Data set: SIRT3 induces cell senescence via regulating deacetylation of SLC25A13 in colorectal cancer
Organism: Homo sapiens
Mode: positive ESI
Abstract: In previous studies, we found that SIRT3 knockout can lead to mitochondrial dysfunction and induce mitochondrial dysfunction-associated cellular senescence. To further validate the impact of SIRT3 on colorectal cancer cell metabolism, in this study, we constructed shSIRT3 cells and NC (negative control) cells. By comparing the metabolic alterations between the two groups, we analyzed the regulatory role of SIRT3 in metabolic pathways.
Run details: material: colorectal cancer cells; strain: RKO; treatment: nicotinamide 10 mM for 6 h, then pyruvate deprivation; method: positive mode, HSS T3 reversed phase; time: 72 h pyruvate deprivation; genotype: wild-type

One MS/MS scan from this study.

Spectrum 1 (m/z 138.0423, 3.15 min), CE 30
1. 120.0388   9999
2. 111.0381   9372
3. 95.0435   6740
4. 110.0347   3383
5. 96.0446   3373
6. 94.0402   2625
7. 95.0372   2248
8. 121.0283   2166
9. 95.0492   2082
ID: Low-mass fragments fit 110.0347 C4H4N3O+, 96.0446 C5H6NO+, 94.0402 C4H4N3+. No formula scored well. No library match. The spectrum may be mixed.
